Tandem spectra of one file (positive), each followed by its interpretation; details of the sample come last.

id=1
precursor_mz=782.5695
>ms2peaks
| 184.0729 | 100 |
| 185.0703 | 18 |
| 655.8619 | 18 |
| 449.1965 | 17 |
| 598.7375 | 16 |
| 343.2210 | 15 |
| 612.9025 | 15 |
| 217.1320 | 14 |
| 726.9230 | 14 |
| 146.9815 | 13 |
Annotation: Probably PC 36:4, C44H80NO8P, as [M+H]+. Eluted at 6.7 min.

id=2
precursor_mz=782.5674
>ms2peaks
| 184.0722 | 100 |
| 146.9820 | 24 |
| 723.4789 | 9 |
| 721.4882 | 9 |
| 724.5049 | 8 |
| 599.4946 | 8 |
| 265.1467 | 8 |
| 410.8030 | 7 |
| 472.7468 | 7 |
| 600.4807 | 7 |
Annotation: Likely formula C44H80NO8P ([M+H]+, ion C44H81NO8P+). Class: Glycerophospholipids. Eluted at 7.1 min.

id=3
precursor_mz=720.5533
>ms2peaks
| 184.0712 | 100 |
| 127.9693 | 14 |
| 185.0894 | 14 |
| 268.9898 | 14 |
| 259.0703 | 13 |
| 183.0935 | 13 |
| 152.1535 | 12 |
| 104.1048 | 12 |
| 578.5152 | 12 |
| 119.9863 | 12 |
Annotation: Ion formula C39H79NO8P+; adduct and structure open. Eluted at 7.3 min.

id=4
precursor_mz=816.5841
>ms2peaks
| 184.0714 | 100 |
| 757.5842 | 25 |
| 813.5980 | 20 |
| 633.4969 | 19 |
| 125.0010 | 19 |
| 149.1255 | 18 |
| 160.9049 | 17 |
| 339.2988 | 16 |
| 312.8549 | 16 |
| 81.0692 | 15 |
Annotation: Tentative composition C46H84NNaO7P+. This ion alone may not settle the call. Eluted at 7.9 min.

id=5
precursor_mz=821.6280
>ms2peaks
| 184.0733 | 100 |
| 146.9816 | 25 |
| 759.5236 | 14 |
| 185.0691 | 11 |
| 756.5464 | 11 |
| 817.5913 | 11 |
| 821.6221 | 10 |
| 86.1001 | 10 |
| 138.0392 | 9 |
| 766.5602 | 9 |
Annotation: Tentative composition C48H87NO7P+. What was isolated is the M+1 isotope of that ion. Eluted at 8.7 min.

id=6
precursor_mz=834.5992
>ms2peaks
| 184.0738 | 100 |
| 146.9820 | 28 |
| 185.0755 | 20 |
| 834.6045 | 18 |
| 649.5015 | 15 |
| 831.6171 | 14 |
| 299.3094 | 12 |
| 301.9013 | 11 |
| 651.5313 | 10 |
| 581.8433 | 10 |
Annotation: Probably PC 40:6, C48H84NO8P, as [M+H]+. Eluted at 8.8 min.

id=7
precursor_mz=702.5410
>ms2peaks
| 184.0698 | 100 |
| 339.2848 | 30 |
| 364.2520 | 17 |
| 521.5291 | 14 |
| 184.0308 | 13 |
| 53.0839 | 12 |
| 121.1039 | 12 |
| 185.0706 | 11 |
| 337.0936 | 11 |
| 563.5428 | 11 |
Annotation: Tentative composition C39H77NO7P+. Eluted at 8.8 min.

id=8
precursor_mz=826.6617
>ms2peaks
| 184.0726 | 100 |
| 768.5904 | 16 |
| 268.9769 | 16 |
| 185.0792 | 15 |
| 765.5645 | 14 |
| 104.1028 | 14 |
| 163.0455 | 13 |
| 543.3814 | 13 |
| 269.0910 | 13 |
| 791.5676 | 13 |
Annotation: Tentative composition C48H93NO7P+. This scan alone may not settle the call. Eluted at 8.8 min.

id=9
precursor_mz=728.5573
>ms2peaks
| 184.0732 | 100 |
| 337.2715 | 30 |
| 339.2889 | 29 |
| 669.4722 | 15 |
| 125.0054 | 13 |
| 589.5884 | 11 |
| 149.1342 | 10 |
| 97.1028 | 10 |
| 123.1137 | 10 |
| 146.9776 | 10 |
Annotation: Tentative composition C41H79NO7P+. Class: Glycerophospholipids. Eluted at 9.0 min.
Fragment ions: 589.5884 C40H77O2+ | 339.2889 C21H39O3+ | 337.2715 C21H37O3+

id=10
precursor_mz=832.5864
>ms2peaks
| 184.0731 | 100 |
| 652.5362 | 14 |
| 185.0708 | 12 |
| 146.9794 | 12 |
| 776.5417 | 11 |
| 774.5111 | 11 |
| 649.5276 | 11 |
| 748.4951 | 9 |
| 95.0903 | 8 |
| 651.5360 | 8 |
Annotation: Likely formula C48H82NO8P ([M+H]+, ion C48H83NO8P+). Class: Glycerophospholipids. Eluted at 9.4 min.
Fragment ions: 774.5111 C44H73NO8P+ (loss of C4H10) | 748.4951 C42H71NO8P+ (loss of C6H12)

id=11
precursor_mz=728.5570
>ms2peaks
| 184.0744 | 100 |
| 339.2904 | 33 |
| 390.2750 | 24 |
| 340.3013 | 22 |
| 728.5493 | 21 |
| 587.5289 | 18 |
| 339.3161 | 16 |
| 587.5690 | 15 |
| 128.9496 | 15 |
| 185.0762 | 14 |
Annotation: Tentative composition C41H79NO7P+. Eluted at 9.6 min.
Fragment ions: 390.2750 C20H41NO4P+ | 340.3013 C24H38N+ | 339.2904 C21H39O3+

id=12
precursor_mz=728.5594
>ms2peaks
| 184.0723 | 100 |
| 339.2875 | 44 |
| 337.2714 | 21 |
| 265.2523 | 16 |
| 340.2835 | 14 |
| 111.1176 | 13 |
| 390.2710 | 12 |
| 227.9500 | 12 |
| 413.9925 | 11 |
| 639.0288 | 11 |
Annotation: Tentative composition C41H79NO7P+. This scan alone may not settle the call. Eluted at 9.6 min.
Fragment ions: 340.2835 C20H38NO3+ | 339.2875 C21H39O3+ | 337.2714 C21H37O3+ | 265.2523 C18H33O+ | 111.1176 C8H15+

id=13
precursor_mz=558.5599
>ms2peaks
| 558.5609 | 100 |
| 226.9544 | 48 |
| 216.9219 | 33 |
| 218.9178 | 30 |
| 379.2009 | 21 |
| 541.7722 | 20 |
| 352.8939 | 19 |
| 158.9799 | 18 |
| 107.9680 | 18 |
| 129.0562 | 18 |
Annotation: Tentative composition C36H73NNaO+. This ion alone may not settle the call. Some main peaks are unassigned, so the spectrum may be mixed. Eluted at 12.3 min.

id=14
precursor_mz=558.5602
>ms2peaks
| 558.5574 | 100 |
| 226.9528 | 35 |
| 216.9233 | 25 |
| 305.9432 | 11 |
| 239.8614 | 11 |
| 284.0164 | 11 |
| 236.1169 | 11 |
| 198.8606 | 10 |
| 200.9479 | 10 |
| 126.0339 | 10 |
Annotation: Tentative composition C36H73NNaO+. This ion alone may not settle the call. Some main peaks are unassigned, so the spectrum may be mixed. Eluted at 12.3 min.

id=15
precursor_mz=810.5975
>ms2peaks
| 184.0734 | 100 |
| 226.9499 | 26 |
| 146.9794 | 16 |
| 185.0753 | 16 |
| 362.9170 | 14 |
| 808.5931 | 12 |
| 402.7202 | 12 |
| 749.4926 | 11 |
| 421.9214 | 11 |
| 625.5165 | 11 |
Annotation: Probably PC 38:4, C46H84NO8P, as [M+H]+. Eluted at 13.1 min.

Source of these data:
Mass spectrometer: maXis
Run type: blank
Method: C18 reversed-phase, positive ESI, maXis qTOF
Dataset: Cross Sectional CF Sputum Samples
Repository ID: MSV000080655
